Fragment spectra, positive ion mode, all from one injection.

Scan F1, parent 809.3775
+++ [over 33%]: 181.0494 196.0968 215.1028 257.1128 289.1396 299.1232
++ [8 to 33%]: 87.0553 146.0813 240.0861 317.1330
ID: Low-mass fragments fit 146.0813 C6H12NO3+, 87.0553 C3H7N2O+. No confident formula. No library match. Observed at 0.9 min.

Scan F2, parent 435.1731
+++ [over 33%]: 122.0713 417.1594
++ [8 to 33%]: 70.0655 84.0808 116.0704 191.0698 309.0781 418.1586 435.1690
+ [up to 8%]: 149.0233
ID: Low-mass fragments fit 116.0704 C5H10NO2+, 84.0808 C5H10N+, 70.0655 C4H8N+. Possible markers: 84.0808 (lysine or pipecolate immonium), 70.0655 (proline immonium). Ranked ion formulas (unconfirmed): C16H27N4O10+ (score 0.16, explains 85%). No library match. Observed at 1.4 min.

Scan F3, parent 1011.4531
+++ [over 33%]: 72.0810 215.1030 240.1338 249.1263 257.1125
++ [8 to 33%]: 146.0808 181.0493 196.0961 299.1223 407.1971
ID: Low-mass fragments fit 146.0808 C6H12NO3+, 72.0810 C4H10N+. No confident formula. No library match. Observed at 1.9 min.

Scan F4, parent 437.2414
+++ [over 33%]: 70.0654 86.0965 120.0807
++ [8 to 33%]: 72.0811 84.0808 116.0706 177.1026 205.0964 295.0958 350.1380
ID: Tentative composition C21H33N4O6+. This scan alone may not settle the call. Confidence 0.74. Observed at 2.3 min.
Peak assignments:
205.0964: C11H13N2O2+
177.1026: C10H13N2O+
120.0807: C8H10N+
116.0706: C5H10NO2+
86.0965: C5H12N+
84.0808: C5H10N+
72.0811: C4H10N+
70.0654: C4H8N+

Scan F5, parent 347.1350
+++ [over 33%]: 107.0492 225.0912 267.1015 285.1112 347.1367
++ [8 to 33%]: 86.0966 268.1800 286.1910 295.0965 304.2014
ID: Low-mass fragments fit 86.0966 C5H12N+. Ranked ion formulas (unconfirmed): C16H19N4O5+ (score 0.16, explains 80%). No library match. Observed at 2.8 min.

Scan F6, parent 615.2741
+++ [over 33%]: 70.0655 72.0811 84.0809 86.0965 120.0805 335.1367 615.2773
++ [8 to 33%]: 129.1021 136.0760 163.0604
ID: Low-mass fragments fit 120.0805 C8H10N+, 86.0965 C5H12N+, 84.0809 C5H10N+, 72.0811 C4H10N+, 70.0655 C4H8N+. Possible markers: 120.0805 (phenylalanine immonium), 86.0965 (leucine or isoleucine immonium), 84.0809 (lysine or pipecolate immonium). No confident formula. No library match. Observed at 2.8 min.

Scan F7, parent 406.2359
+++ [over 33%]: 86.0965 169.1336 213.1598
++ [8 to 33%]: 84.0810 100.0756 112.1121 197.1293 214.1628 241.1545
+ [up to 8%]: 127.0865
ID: Likely formula C21H31N3O5 ([M+H]+, ion C21H32N3O5+). Confidence 0.77. Observed at 3.0 min.
Peak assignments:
241.1545: C12H21N2O3+
213.1598: C11H21N2O2+
197.1293: C10H17N2O2+
169.1336: C9H17N2O+
127.0865: C6H11N2O+
112.1121: C7H14N+
100.0756: C5H10NO+
86.0965: C5H12N+
84.0810: C5H10N+

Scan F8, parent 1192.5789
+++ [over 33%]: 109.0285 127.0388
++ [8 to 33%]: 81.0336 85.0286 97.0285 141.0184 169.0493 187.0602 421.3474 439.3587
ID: Tentative composition C57H91O26+. The selected precursor is its M+1 isotope peak. Confidence 0.78. Observed at 3.5 min.

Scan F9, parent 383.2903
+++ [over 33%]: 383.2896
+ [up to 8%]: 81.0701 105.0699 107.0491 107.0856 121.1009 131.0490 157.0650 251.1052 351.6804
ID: Low-mass fragments fit 107.0856 C8H11+, 105.0699 C8H9+, 81.0701 C6H9+. No confident formula. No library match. Observed at 3.7 min.

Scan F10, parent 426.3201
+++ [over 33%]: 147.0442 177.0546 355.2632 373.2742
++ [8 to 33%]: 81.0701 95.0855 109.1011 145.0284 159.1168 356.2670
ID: Likely cholic acid, CC(CCC(=O)O)C1CCC2C3C(O)CC4CC(O)CCC4(C)C3CC(O)C12C or a close isomer (C24H40O5, [M+NH4]+). Confidence 0.80. Observed at 3.7 min.
Candidates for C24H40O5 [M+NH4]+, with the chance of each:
cholic acid, CC(CCC(=O)O)C1CCC2C3C(O)CC4CC(O)CCC4(C)C3CC(O)C12C 0.11
3a,4b,12a-Trihydroxy-5b-cholanoic acid, CC(CCC(=O)O)C1CCC2C3CCC4C(O)C(O)CCC4(C)C3CC(O)C12C 0.07
1,3,12-Trihydroxycholan-24-oic acid, CC(CCC(=O)O)C1CCC2C3CCC4CC(O)CC(O)C4(C)C3CC(O)C12C 0.05
3beta,5alpha,6beta-Trihydroxycholan-24-oic Acid, CC(CCC(=O)O)C1CCC2C3CC(O)C4(O)CC(O)CCC4(C)C3CCC12C 0.04
avicholic acid, CC(CCC(=O)O)C1C(O)CC2C3C(O)CC4CC(O)CCC4(C)C3CCC21C 0.04
something else 0.69
Peak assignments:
373.2742: C24H37O3+ (loss of 2 H2O + NH3)
355.2632: C24H35O2+ (loss of H9NO3)
177.0546: C10H9O3+
159.1168: C12H15+
147.0442: C9H7O2+
145.0284: C9H5O2+
109.1011: C8H13+
95.0855: C7H11+
81.0701: C6H9+

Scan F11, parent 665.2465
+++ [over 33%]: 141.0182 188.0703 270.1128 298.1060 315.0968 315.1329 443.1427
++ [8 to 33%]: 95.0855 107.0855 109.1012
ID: Low-mass fragments fit 109.1012 C8H13+, 107.0855 C8H11+, 95.0855 C7H11+. No confident formula. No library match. Observed at 4.1 min.

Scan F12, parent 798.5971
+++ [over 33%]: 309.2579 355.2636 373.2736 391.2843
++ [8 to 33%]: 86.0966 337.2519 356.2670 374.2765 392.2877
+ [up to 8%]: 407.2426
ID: Low-mass fragments fit 86.0966 C5H12N+. No confident formula. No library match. Observed at 4.7 min.

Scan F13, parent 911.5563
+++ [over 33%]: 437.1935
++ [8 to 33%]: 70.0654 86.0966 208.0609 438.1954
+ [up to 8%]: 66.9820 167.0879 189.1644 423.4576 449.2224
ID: Low-mass fragments fit 86.0966 C5H12N+, 70.0654 C4H8N+. Possible markers: 86.0966 (leucine or isoleucine immonium). No confident formula. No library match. Observed at 4.9 min.

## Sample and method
Organism: Mus musculus
Instrument: Q Exactive
Study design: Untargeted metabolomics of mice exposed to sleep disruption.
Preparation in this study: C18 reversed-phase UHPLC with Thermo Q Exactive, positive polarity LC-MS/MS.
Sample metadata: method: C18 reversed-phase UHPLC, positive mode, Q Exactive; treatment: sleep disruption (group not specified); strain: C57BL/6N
Data set: ONR MouseStudy
Keywords: Sleep disruption
